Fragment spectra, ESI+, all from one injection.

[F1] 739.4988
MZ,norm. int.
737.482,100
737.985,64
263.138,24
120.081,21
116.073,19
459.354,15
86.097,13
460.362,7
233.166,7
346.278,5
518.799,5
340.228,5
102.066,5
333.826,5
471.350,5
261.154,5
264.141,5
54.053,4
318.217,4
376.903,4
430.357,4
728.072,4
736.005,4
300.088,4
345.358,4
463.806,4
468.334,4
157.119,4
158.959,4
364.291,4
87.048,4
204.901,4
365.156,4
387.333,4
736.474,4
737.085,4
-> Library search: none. No confident formula. Low-mass fragments fit 120.081 C8H10N+, 86.097 C5H12N+. Observed at 7.8 min.

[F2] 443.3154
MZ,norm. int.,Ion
151.076,100,C9H11O2+
205.120,56,C13H17O2+
191.106,38,C12H15O2+
152.078,21,
133.102,17,
192.108,16,
165.090,14,C10H13O2+
219.172,12,
159.114,10,
176.081,10,
109.099,10,
199.075,9,C13H11O2+
107.091,9,
135.083,9,
60.003,9,
165.133,9,
269.127,9,
184.117,8,
407.301,8,
91.057,8,
275.244,8,
111.044,8,C6H7O2+
131.953,8,
174.852,8,
105.074,7,
162.071,7,
123.115,7,
159.077,7,
185.130,7,
241.180,7,C14H25O3+
227.176,7,
327.225,7,
195.143,7,
245.156,7,
219.133,7,
230.198,7,
-> Ion formula probably C28H43O4+. Observed at 7.8 min.

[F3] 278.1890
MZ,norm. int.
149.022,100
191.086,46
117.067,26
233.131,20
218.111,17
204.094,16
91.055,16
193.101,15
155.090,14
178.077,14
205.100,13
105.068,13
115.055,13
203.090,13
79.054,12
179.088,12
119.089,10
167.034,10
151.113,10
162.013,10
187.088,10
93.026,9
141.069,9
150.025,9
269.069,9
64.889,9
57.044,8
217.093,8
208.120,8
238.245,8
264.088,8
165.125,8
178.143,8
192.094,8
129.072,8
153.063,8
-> The ion is C20H24N+. Some main peaks are unassigned, so the spectrum may be mixed. Observed at 7.9 min.

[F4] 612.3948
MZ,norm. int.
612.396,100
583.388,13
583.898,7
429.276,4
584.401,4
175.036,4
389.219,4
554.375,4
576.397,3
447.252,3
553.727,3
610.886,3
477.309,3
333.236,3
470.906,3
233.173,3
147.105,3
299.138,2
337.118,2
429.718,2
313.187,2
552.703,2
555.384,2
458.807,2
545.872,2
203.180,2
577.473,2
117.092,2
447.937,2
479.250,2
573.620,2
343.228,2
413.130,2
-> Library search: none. No confident formula. Losses from the precursor: CO to 584.401. Low-mass fragments fit 117.092 C6H13O2+. Observed at 8.0 min.

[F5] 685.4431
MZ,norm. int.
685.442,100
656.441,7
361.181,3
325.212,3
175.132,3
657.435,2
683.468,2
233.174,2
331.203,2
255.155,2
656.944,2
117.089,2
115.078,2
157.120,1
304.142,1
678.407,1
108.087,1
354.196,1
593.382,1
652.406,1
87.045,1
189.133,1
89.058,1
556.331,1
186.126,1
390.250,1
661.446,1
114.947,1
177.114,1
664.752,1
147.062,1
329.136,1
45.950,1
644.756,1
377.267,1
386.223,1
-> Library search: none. No confident formula. Low-mass fragments fit 89.058 C4H9O2+, 87.045 C4H7O2+. Observed at 8.1 min.

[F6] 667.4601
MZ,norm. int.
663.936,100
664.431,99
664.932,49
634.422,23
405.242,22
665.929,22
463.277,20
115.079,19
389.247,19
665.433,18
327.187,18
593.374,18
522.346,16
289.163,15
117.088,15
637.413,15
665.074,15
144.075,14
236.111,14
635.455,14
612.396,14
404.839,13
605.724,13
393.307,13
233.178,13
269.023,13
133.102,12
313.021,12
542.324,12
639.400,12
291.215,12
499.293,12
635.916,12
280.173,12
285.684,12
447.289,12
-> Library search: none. No confident formula. Low-mass fragments fit 144.075 C5H10N3O2+, 133.102 C10H13+. Observed at 8.2 min.

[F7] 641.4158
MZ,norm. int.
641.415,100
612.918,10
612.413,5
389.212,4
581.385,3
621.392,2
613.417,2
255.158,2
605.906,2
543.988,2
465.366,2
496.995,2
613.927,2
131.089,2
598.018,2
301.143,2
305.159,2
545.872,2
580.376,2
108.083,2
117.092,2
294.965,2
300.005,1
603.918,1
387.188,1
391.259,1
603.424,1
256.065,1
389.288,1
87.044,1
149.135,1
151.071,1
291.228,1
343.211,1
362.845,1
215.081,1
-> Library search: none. No confident formula. Low-mass fragments fit 117.092 C6H13O2+, 87.044 C4H7O2+. Observed at 8.2 min.

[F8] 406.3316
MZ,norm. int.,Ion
360.326,100,C24H42NO+
406.331,42,precursor
361.327,16,
81.077,14,
339.220,13,
307.053,10,
219.081,10,
153.095,10,
244.035,10,
225.047,9,
295.091,9,
132.089,9,
357.227,9,
265.185,9,
321.225,9,
350.277,9,
74.926,8,
313.188,8,
339.278,8,
387.175,8,
358.229,8,
361.283,8,
215.170,7,
278.180,7,
107.049,7,C7H7O+
169.084,7,C9H13O3+
122.056,7,
255.028,7,
363.159,7,
371.231,7,
404.313,7,
169.024,7,
192.132,7,
202.168,7,
203.996,7,
285.109,7,
-> Ion formula probably C25H44NO3+. Observed at 8.5 min.

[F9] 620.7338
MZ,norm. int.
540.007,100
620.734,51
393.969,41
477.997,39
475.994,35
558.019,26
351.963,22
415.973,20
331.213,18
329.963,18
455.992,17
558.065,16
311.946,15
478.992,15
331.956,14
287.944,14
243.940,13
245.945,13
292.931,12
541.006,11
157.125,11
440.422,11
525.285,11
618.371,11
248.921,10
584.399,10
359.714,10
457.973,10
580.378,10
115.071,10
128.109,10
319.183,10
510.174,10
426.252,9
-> Likely inorganic or metal-containing ion. A better scan would help confirm this. Observed at 8.6 min.

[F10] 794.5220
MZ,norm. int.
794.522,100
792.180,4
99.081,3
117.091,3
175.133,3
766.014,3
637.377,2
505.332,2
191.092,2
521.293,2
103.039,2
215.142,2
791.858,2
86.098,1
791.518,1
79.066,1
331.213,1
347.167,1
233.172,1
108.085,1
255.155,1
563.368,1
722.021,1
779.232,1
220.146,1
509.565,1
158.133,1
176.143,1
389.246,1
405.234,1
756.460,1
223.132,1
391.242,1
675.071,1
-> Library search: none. No confident formula. Low-mass fragments fit 103.039 C4H7O3+, 86.098 C5H12N+. Observed at 8.6 min.

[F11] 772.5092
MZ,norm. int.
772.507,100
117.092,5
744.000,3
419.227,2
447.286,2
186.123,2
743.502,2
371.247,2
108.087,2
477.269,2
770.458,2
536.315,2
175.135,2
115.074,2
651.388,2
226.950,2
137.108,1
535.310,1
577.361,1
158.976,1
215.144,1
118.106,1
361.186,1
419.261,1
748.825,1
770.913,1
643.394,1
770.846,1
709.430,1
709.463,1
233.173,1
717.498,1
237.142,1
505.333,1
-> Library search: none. No confident formula. Low-mass fragments fit 137.108 C8H13N2+, 117.092 C6H13O2+. Observed at 8.6 min.

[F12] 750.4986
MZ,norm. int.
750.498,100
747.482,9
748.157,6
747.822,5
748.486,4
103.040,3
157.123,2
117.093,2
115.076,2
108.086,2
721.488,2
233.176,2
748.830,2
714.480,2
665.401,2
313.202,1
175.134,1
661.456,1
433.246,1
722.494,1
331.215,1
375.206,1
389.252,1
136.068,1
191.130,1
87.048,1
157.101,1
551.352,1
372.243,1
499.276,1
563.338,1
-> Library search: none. No confident formula. Losses from the precursor: 2 H2O to 714.480. Low-mass fragments fit 157.123 C9H17O2+, 157.101 C12H13+. Observed at 8.7 min.

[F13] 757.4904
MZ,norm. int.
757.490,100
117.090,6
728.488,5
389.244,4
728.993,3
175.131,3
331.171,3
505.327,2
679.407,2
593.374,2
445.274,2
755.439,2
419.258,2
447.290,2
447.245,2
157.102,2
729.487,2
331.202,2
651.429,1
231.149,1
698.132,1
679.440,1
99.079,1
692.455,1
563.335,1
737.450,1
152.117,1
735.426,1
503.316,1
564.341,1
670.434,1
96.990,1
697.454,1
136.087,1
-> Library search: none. No confident formula. Losses from the precursor: C6H6 to 679.440. Low-mass fragments fit 157.102 C12H13+. Observed at 9.0 min.

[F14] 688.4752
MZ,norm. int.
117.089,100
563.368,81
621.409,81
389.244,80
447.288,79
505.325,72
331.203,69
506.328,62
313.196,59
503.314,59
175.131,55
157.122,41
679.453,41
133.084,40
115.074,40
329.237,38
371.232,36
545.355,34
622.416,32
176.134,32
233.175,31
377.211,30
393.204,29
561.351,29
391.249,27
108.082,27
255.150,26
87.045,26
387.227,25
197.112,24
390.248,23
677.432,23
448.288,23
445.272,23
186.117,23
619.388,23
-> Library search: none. No confident formula. Low-mass fragments fit 108.082 C7H10N+, 87.045 C4H7O2+. Observed at 9.0 min.

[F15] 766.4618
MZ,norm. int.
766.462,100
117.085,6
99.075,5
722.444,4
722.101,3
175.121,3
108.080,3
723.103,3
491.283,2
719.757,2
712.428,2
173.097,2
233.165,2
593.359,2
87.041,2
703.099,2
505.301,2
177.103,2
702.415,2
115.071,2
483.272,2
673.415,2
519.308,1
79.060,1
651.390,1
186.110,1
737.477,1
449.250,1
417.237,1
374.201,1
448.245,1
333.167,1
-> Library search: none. No confident formula. Losses from the precursor: 3 H2O to 712.428. Low-mass fragments fit 108.080 C7H10N+. Observed at 9.5 min.

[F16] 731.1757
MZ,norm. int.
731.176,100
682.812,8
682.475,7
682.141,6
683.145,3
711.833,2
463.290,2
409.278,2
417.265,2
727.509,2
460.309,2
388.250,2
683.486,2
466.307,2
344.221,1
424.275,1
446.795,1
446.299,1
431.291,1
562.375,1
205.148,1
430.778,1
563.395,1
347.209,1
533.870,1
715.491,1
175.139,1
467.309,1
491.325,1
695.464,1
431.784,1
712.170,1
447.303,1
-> Ion formula probably C32H36NaO18+. A better scan would help confirm this. Observed at 10.7 min.

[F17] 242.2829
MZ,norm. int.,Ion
142.158,100,C9H20N+
242.283,51,precursor
186.220,48,C12H28N+
100.113,32,C6H14N+
184.204,28,C12H26N+
130.157,14,
143.163,14,
101.115,13,
187.222,11,
184.233,6,
87.948,6,
54.006,5,
185.203,5,
185.081,5,
133.072,5,
199.226,5,
140.142,5,
229.125,5,
156.082,5,
212.233,5,
66.042,4,
212.143,4,
154.138,4,
198.217,4,
160.085,4,
141.068,4,
182.091,4,
182.164,4,
229.959,4,
161.086,4,
240.074,4,
129.145,3,
240.169,3,
240.237,3,
144.180,3,
-> The ion is C16H36N+. Likely class: Organonitrogen compounds. A better scan would help confirm this. Observed at 14.0 min.

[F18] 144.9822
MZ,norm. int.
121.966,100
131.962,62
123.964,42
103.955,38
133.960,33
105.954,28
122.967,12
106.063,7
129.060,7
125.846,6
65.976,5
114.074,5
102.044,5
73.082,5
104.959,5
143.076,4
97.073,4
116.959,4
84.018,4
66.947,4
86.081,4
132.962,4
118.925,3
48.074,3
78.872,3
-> Likely inorganic or metal-containing ion. Observed at 14.0 min.

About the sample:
Species: Mus musculus
Instrument: maXis
Sample metadata: material: feces; time: day of treatment: d4; treatment: 2FL in drinking water; method: C18 reverse phase, positive ESI LC-MS/MS; treatment stage: Treatment
